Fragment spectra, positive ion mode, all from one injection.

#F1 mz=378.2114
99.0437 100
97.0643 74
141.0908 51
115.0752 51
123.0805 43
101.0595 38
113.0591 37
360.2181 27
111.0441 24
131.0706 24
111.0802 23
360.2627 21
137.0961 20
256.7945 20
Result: Ion formula probably C17H32NO8+. This spectrum alone may not be enough to confirm it. RT 9.4 min.
Fragment ions: m/z 141.0908 C8H13O2+; m/z 137.0961 C9H13O+; m/z 131.0706 C6H11O3+; m/z 123.0805 C8H11O+; m/z 115.0752 C6H11O2+; m/z 113.0591 C6H9O2+; m/z 111.0802 C7H11O+; m/z 111.0441 C6H7O2+; m/z 101.0595 C5H9O2+; m/z 99.0437 C5H7O2+; m/z 97.0643 C6H9O+

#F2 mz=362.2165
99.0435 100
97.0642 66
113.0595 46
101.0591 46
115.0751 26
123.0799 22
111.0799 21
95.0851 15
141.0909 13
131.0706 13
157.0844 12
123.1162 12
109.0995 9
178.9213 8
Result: Ion C17H32NO7+, likely [M+NH4]+ of C17H28O7; structure open. RT 9.0 min.
Fragment ions: m/z 141.0909 C8H13O2+; m/z 131.0706 C6H11O3+; m/z 123.1162 C9H15+; m/z 123.0799 C8H11O+; m/z 115.0751 C6H11O2+; m/z 113.0595 C6H9O2+; m/z 111.0799 C7H11O+; m/z 101.0591 C5H9O2+; m/z 99.0435 C5H7O2+; m/z 97.0642 C6H9O+; m/z 95.0851 C7H11+

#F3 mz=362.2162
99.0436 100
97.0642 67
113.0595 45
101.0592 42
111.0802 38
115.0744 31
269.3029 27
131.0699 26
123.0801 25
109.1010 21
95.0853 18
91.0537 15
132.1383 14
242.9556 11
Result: Ion C17H32NO7+, likely [M+NH4]+ of C17H28O7; structure open. RT 9.2 min.
Fragment ions: m/z 131.0699 C6H11O3+; m/z 123.0801 C8H11O+; m/z 115.0744 C6H11O2+; m/z 113.0595 C6H9O2+; m/z 111.0802 C7H11O+; m/z 109.1010 C8H13+; m/z 101.0592 C5H9O2+; m/z 99.0436 C5H7O2+; m/z 97.0642 C6H9O+; m/z 95.0853 C7H11+; m/z 91.0537 C7H7+

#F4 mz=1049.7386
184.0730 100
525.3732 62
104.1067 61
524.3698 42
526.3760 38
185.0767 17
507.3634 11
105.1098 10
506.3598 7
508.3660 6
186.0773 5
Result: Ion formula probably C52H109N2O14P2+. The selected precursor is its M+2 isotope peak. RT 9.2 min.

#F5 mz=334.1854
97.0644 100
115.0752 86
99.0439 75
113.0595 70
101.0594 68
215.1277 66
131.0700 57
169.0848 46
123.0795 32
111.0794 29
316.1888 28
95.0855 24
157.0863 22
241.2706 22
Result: Ion formula probably C15H28NO7+. This spectrum alone may not be enough to confirm it. RT 8.5 min.
Fragment ions: m/z 215.1277 C11H19O4+ (C4H9NO3 lost); m/z 169.0848 C9H13O3+ (C6H15NO4 lost); m/z 157.0863 C8H13O3+ (C7H15NO4 lost); m/z 131.0700 C6H11O3+; m/z 123.0795 C8H11O+; m/z 115.0752 C6H11O2+; m/z 113.0595 C6H9O2+; m/z 111.0794 C7H11O+; m/z 101.0594 C5H9O2+; m/z 99.0439 C5H7O2+; m/z 97.0644 C6H9O+; m/z 95.0855 C7H11+

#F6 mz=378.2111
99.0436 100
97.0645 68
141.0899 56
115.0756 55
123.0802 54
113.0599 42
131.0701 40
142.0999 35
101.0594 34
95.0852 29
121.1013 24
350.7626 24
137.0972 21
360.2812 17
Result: Ion formula probably C17H32NO8+. This spectrum alone may not be enough to confirm it. RT 9.2 min.
Fragment ions: m/z 141.0899 C8H13O2+; m/z 131.0701 C6H11O3+; m/z 123.0802 C8H11O+; m/z 121.1013 C9H13+; m/z 115.0756 C6H11O2+; m/z 113.0599 C6H9O2+; m/z 101.0594 C5H9O2+; m/z 99.0436 C5H7O2+; m/z 97.0645 C6H9O+; m/z 95.0852 C7H11+

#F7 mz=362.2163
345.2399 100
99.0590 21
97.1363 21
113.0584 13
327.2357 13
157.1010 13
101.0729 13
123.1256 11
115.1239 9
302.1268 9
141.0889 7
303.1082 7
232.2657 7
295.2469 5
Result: Ion formula C17H32NO7+; adduct and structure open. A better scan would help confirm this. RT 9.4 min.

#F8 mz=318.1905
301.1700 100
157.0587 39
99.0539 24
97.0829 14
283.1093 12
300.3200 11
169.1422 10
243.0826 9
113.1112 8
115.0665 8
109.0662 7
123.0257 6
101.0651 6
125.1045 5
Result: Ion formula probably C15H28NO6+. A better scan would help confirm this. Much of the strong signal is not assigned to this ion. RT 9.4 min.

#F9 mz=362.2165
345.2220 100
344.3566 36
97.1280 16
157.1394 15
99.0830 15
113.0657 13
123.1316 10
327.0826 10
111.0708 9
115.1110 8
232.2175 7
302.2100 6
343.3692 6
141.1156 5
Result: Ion formula C17H32NO7+; adduct and structure open. A better scan would help confirm this. RT 9.0 min.

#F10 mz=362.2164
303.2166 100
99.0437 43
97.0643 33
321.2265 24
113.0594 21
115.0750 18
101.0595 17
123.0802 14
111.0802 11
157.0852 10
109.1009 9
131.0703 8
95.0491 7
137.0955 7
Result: Ion C17H32NO7+, likely [M+NH4]+ of C17H28O7; structure open. A better scan would help confirm this. RT 8.5 min.
Fragment ions: m/z 303.2166 C16H31O5+ (CHNO2 lost); m/z 157.0852 C8H13O3+; m/z 137.0955 C9H13O+; m/z 131.0703 C6H11O3+; m/z 123.0802 C8H11O+; m/z 115.0750 C6H11O2+; m/z 113.0594 C6H9O2+; m/z 111.0802 C7H11O+; m/z 109.1009 C8H13+; m/z 101.0595 C5H9O2+; m/z 99.0437 C5H7O2+; m/z 97.0643 C6H9O+; m/z 95.0491 C6H7O+

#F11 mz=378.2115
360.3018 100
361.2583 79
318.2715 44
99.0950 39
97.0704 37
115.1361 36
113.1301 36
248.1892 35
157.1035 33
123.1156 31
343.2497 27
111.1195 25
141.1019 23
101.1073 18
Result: Ion formula probably C17H32NO8+. A better scan would help confirm this. RT 8.8 min.

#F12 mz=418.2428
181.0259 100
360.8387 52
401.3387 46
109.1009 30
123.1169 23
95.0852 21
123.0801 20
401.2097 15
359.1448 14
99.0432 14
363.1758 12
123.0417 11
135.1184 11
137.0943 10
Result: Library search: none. No formula scored well. Low-mass fragments fit 123.1169 C9H15+, 123.0801 C8H11O+, 109.1009 C8H13+, 95.0852 C7H11+. RT 9.5 min.

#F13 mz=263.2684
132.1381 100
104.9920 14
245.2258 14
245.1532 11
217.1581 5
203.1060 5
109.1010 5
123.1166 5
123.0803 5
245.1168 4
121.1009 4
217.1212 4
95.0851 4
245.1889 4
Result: Ion formula probably C14H35N2O2+. RT 9.1 min.
Fragment ions: m/z 132.1381 C7H18NO+ (C7H17NO lost); m/z 123.1166 C9H15+ (C5H20N2O2 lost); m/z 121.1009 C9H13+ (C5H22N2O2 lost); m/z 109.1010 C8H13+ (C6H22N2O2 lost)

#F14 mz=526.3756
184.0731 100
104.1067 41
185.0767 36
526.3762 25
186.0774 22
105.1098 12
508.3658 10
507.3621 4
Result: Ion formula probably C26H55NO7P+. The selected precursor is its M+2 isotope peak. RT 9.1 min.

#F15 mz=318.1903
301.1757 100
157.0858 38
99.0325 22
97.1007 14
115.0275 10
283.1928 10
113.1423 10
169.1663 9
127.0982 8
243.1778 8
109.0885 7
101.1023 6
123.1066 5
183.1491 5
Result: Ion formula C15H28NO6+; adduct and structure open. A better scan would help confirm this. RT 9.0 min.

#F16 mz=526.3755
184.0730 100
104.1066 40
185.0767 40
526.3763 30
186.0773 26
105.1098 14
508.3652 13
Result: Ion formula probably C26H55NO7P+. Likely class: Glycerophospholipids. The selected precursor is its M+2 isotope peak. RT 9.3 min.

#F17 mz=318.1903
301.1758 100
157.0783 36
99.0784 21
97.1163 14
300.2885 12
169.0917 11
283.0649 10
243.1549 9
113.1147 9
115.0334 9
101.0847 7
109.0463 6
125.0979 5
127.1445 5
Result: Ion formula C15H28NO6+; adduct and structure open. A better scan would help confirm this. Much of the strong signal is not assigned to this ion. RT 8.6 min.

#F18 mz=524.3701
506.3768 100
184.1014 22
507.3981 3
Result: Ion formula probably C26H55NO7P+. Much of the strong signal is not assigned to this ion. RT 9.4 min.

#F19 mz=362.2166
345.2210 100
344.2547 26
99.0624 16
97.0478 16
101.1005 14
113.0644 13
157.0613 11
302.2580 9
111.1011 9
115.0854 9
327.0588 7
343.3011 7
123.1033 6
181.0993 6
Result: Ion formula C17H32NO7+; adduct and structure open. A better scan would help confirm this. RT 8.7 min.

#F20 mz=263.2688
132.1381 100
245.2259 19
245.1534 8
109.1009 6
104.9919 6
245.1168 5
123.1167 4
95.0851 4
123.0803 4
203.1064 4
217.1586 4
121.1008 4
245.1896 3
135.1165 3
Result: Ion formula probably C14H35N2O2+. RT 9.5 min.
Fragment ions: m/z 132.1381 C7H18NO+ (C7H17NO lost); m/z 123.1167 C9H15+ (C5H20N2O2 lost); m/z 109.1009 C8H13+ (C6H22N2O2 lost); m/z 95.0851 C7H11+ (C7H24N2O2 lost)

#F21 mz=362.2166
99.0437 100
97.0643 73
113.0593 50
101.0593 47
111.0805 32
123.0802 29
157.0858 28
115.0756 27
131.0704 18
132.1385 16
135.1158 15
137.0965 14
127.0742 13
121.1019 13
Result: Ion C17H32NO7+, likely [M+NH4]+ of C17H28O7; structure open. RT 8.8 min.
Fragment ions: m/z 157.0858 C8H13O3+; m/z 137.0965 C9H13O+; m/z 135.1158 C10H15+; m/z 131.0704 C6H11O3+; m/z 127.0742 C7H11O2+; m/z 123.0802 C8H11O+; m/z 121.1019 C9H13+; m/z 115.0756 C6H11O2+; m/z 113.0593 C6H9O2+; m/z 111.0805 C7H11O+; m/z 101.0593 C5H9O2+; m/z 99.0437 C5H7O2+; m/z 97.0643 C6H9O+

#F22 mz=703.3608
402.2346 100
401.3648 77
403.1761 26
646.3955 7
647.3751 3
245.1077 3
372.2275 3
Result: Ion formula probably C35H59O10P2+. The selected precursor is its M+2 isotope peak. RT 8.6 min.

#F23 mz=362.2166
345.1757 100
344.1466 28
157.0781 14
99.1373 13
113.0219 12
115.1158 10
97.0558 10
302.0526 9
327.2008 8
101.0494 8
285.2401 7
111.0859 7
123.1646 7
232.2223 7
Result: Ion formula C17H32NO7+; adduct and structure open. A better scan would help confirm this. RT 8.8 min.

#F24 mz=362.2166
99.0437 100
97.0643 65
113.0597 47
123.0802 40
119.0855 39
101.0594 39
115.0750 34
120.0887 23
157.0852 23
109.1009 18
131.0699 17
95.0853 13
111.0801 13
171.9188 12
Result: Ion C17H32NO7+, likely [M+NH4]+ of C17H28O7; structure open. RT 8.7 min.
Fragment ions: m/z 157.0852 C8H13O3+; m/z 131.0699 C6H11O3+; m/z 123.0802 C8H11O+; m/z 119.0855 C9H11+; m/z 115.0750 C6H11O2+; m/z 113.0597 C6H9O2+; m/z 111.0801 C7H11O+; m/z 109.1009 C8H13+; m/z 101.0594 C5H9O2+; m/z 99.0437 C5H7O2+; m/z 97.0643 C6H9O+; m/z 95.0853 C7H11+

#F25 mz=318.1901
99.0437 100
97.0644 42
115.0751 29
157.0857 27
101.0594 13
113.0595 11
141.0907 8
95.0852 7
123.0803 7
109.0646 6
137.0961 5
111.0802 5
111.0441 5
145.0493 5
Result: Ion C15H28NO6+, likely [M+NH4]+ of C15H24O6; structure open. RT 8.7 min.
Structure candidates for C15H24O6 [M+NH4]+, most likely first: CC=COC1C(C2COC(C)(C)O2)OC2OC(C)(C)OC21 (0.11); other (0.89)
Fragment ions: m/z 157.0857 C8H13O3+ (C7H15NO3 lost); m/z 145.0493 C6H9O4+ (C9H19NO2 lost); m/z 141.0907 C8H13O2+ (C7H15NO4 lost); m/z 137.0961 C9H13O+ (C6H15NO5 lost); m/z 123.0803 C8H11O+ (C7H17NO5 lost); m/z 115.0751 C6H11O2+; m/z 113.0595 C6H9O2+; m/z 111.0802 C7H11O+; m/z 111.0441 C6H7O2+; m/z 109.0646 C7H9O+; m/z 101.0594 C5H9O2+; m/z 99.0437 C5H7O2+; m/z 97.0644 C6H9O+; m/z 95.0852 C7H11+

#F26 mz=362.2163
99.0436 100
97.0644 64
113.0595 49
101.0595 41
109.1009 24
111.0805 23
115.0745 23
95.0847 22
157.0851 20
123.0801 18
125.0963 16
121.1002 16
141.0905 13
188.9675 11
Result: Ion C17H32NO7+, likely [M+NH4]+ of C17H28O7; structure open. RT 9.4 min.
Fragment ions: m/z 157.0851 C8H13O3+; m/z 141.0905 C8H13O2+; m/z 125.0963 C8H13O+; m/z 123.0801 C8H11O+; m/z 121.1002 C9H13+; m/z 115.0745 C6H11O2+; m/z 113.0595 C6H9O2+; m/z 111.0805 C7H11O+; m/z 109.1009 C8H13+; m/z 101.0595 C5H9O2+; m/z 99.0436 C5H7O2+; m/z 97.0644 C6H9O+; m/z 95.0847 C7H11+

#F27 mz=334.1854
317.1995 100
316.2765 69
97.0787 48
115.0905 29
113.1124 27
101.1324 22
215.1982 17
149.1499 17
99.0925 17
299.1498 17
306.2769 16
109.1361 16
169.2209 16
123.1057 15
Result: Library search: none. No formula scored well. Mass differences fit H2O + NH3 to 299.1498. Low-mass fragments fit 101.1324 C7H17+. RT 8.5 min.

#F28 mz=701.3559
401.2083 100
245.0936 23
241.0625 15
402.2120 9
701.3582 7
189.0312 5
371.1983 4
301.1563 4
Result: Ion formula probably C35H59O10P2+. RT 8.5 min.
Fragment ions: m/z 701.3582 C35H59O10P2+ precursor; m/z 401.2083 C20H34O6P+; m/z 245.0936 C11H18O4P+; m/z 241.0625 C11H14O4P+; m/z 189.0312 C7H10O4P+

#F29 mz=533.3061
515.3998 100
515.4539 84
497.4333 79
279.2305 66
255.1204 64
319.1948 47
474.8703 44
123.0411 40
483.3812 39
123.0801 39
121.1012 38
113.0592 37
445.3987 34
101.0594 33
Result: Ion formula probably C28H46NaO8+. A better scan would help confirm this. RT 9.5 min.
Fragment ions: m/z 279.2305 C18H31O2+; m/z 255.1204 C11H20NaO5+; m/z 123.0801 C8H11O+; m/z 123.0411 C5H8NaO2+; m/z 121.1012 C9H13+; m/z 113.0592 C6H9O2+; m/z 101.0594 C5H9O2+

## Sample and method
MS platform: LTQ Velos ETD
Study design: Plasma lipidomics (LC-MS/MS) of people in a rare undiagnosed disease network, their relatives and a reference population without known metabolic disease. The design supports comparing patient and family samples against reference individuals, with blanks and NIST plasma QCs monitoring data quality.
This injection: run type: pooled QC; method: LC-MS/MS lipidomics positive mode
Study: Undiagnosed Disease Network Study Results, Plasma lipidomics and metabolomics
